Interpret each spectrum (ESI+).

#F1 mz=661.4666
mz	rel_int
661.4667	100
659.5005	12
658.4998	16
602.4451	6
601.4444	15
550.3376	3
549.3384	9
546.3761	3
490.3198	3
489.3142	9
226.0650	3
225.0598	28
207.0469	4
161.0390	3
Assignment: Tentative composition C37H66NaO8+. (p = 0.59). It comes off at 613 s.
Assigned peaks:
  661.4667 C37H66NaO8+ (precursor)
  601.4444 C35H62NaO6+ (loss of C2H4O2)
  549.3384 C29H50NaO8+
  225.0598 C7H13O8+
  207.0469 C5H12NaO7+

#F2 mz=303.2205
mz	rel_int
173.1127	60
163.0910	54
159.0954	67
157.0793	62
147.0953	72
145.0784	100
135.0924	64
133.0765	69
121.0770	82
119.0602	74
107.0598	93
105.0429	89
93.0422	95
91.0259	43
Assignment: Unassigned. It comes off at 743 s.

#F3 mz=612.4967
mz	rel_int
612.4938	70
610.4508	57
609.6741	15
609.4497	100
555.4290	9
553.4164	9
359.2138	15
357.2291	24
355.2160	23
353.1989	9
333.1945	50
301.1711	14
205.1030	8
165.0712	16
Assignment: No annotation. It comes off at 605 s.

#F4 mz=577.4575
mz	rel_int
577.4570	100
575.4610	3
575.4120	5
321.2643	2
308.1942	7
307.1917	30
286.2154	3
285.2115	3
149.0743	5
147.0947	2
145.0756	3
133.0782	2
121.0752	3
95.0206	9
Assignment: Unknown. It comes off at 687 s.

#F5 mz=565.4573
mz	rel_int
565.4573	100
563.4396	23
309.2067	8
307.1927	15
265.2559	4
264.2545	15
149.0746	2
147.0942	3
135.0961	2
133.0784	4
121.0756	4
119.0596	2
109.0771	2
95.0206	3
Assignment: Unknown. It comes off at 679 s.

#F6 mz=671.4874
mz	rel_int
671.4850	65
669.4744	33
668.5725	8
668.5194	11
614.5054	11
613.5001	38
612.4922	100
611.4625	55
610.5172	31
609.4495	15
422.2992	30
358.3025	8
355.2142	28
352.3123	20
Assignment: C39H68NaO7+; most likely C39H68O7 as [M+Na]+. No structure assigned. It comes off at 604 s.

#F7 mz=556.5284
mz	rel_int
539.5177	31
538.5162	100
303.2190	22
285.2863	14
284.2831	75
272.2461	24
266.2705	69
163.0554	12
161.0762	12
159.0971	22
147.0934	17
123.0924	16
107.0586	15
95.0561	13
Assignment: Mass differences fit H2O to 538.5162. It comes off at 630 s.

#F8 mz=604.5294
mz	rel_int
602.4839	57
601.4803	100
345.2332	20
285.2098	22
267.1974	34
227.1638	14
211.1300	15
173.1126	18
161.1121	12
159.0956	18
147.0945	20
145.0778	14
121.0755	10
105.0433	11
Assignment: Not annotated. It comes off at 608 s.

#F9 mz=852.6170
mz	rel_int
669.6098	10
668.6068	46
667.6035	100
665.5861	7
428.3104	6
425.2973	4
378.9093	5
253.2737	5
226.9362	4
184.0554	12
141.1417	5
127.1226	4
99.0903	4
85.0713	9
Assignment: Tentative composition C48H87NO9P+. (p = 0.52). It comes off at 732 s.
Assigned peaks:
  667.6035 C45H79O3+

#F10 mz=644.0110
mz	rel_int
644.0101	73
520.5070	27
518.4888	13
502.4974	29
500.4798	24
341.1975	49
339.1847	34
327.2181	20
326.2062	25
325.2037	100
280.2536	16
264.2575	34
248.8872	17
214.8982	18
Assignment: Likely inorganic or metal-containing ion. A better scan would help confirm this. (p = 0.78). It comes off at 745 s.

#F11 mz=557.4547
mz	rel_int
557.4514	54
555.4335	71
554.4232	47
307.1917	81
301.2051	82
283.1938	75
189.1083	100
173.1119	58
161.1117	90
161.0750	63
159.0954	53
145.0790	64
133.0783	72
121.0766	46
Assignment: No annotation. It comes off at 614 s.

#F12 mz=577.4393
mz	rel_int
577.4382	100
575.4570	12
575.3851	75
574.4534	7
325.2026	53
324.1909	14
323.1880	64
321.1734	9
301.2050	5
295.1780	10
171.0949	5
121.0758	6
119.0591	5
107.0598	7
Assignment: Fragments with one fitting formula: 107.0598 C6H7N2+. It comes off at 610 s.

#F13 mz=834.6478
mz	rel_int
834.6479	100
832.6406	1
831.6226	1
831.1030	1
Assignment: Tentative composition C47H89NNaO9+. This ion alone may not settle the call. It comes off at 674 s.

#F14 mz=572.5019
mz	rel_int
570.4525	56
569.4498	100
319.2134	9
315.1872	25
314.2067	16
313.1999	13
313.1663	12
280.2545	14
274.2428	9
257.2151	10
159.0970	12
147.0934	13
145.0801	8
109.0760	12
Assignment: Fragments with one fitting formula: 109.0760 C6H9N2+. It comes off at 605 s.

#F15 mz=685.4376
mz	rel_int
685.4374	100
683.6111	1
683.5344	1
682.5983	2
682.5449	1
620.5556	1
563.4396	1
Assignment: The ion is C42H63NaO4P+. This ion alone may not settle the call. It comes off at 666 s.

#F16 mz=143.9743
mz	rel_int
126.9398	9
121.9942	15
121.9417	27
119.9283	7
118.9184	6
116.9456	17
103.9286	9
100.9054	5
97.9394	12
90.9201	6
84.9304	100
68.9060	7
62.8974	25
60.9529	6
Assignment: Likely inorganic or metal-containing ion. (p = 0.80). It comes off at 741 s.

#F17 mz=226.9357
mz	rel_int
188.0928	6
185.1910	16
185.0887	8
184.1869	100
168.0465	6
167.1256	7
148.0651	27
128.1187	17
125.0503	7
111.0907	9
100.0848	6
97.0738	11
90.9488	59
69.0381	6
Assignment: Likely inorganic or metal-containing ion. A better scan would help confirm this. (p = 0.78). It comes off at 733 s.

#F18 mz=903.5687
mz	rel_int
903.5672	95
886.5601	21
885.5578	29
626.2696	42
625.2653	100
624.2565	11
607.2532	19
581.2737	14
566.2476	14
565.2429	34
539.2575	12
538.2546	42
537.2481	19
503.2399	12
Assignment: Tentatively C=Cc1c(C)c2cc3nc(c4c5nc(cc6[nH]c(cc1[nH]2)c(C)c6CC)C(C)=C5C(=O)OC4(O)C(=O)OC)C(CCC(=O)OCC=C(C)CCCC(C)CCCC(C)CCCC(C)C)C3C or a related isomer (C55H74N4O7, [M+H]+). A better scan would help confirm this. (p = 0.57). It comes off at 637 s.
Assigned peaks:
  903.5672 C55H75N4O7+ (precursor)
  886.5601 C55H74N4O6+•
  625.2653 C35H37N4O7+
  624.2565 C35H36N4O7+•
  607.2532 C35H35N4O6+
  581.2737 C34H37N4O5+
  565.2429 C33H33N4O5+
  538.2546 C29H36N3O7+
  537.2481 C32H33N4O4+
  503.2399 C29H33N3O5+•
Possible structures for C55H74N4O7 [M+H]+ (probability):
  0.57 C=Cc1c(C)c2cc3nc(c4c5nc(cc6[nH]c(cc1[nH]2)c(C)c6CC)C(C)=C5C(=O)OC4(O)C(=O)OC)C(CCC(=O)OCC=C(C)CCCC(C)CCCC(C)CCCC(C)C)C3C
  0.43 not listed

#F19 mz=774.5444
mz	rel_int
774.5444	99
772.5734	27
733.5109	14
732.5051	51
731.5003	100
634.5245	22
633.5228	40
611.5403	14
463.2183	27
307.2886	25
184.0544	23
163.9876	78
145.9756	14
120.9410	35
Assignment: A weak lead: PE O-38:5, C43H78NO7P, [M+Na]+. This ion alone may not settle the call. (p = 0.60). It comes off at 728 s.
Assigned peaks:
  774.5444 C43H78NNaO7P+ (precursor)
  732.5051 C41H74NaO7P+•
  731.5003 C41H73NaO7P+ (loss of C2H5N)
  611.5403 C41H71O3+
  145.9756 C4H3O4P+•

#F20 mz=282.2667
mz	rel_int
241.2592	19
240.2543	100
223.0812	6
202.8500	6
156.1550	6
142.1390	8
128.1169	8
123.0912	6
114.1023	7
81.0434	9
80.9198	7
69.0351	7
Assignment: Fragments with one fitting formula: 123.0912 C7H11N2+, 114.1023 C5H12N3+. It comes off at 724 s.

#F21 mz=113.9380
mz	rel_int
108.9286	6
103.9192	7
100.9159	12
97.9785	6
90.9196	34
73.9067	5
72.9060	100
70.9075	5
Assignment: Likely inorganic or metal-containing ion. (p = 0.80). It comes off at 751 s.

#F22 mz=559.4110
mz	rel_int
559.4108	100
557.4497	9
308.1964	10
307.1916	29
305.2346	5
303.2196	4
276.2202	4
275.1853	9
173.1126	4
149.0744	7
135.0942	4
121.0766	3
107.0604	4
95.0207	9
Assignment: Fragments with one fitting formula: 107.0604 C6H7N2+. It comes off at 616 s.

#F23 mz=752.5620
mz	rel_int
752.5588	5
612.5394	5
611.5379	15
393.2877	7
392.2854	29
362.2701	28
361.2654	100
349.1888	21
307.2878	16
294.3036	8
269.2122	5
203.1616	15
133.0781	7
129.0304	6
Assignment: A weak lead: PE O-38:5, C43H78NO7P, [M+H]+. A better scan would help confirm this. (p = 0.68). It comes off at 728 s.
Assigned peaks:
  752.5588 C43H79NO7P+ (precursor)
  611.5379 C41H71O3+
  129.0304 C2H10O4P+

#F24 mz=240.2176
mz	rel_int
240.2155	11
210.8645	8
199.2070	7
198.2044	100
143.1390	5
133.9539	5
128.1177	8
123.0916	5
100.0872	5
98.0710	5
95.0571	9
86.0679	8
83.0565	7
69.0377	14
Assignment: Fragments with one fitting formula: 128.1177 C6H14N3+, 123.0916 C7H11N2+, 98.0710 C4H8N3+. It comes off at 735 s.

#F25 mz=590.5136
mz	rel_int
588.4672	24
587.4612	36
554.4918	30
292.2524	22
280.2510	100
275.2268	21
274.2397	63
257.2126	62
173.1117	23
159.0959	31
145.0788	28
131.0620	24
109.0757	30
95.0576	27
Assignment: Mass differences fit 2 H2O to 554.4918. Fragments with one fitting formula: 109.0757 C6H9N2+. It comes off at 604 s.

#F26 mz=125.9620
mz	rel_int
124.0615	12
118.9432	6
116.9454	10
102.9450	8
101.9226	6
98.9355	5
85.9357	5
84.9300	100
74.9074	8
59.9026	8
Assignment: Likely inorganic or metal-containing ion. (p = 0.80). It comes off at 740 s.

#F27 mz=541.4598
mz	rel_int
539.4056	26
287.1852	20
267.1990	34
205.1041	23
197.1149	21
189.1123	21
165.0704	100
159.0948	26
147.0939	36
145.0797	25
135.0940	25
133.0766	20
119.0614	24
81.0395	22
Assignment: Fragments with one fitting formula: 165.0704 C13H9+. It comes off at 608 s.

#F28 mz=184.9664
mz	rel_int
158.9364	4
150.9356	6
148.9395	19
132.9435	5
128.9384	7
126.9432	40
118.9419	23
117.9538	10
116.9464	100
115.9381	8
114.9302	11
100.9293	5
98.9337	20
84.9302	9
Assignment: Likely inorganic or metal-containing ion. (p = 0.80). It comes off at 738 s.

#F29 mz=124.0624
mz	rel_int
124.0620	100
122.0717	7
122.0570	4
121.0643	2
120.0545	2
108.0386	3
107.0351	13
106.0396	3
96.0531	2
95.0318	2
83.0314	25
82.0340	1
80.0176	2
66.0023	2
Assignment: Mass differences fit NH3 to 107.0351. Fragments with one fitting formula: 107.0351 C4H3N4+. It comes off at 733 s.

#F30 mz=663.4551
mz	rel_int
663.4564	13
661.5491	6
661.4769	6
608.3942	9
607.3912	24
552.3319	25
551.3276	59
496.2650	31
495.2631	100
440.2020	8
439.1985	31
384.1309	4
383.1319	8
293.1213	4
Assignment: The ion is C42H64O4P+. A better scan would help confirm this. It comes off at 664 s.

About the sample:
Sample origin: Sarcophyton glaucum
Mass spectrometer: maXis
Study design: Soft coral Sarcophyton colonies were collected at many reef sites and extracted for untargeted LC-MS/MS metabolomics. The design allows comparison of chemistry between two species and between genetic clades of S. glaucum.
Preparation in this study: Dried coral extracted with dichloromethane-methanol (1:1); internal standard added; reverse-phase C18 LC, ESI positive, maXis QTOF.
Material: soft coral tissue, dried
Method: C18 reverse phase, ESI positive, maXis
Extract: dichloromethane-methanol (1:1)
Genotype: clade F
Latitude and longitude as deposited: 6.98 N, 134.22 E
Dataset: Sarcophyton coral samples from Palau
Tags: coral
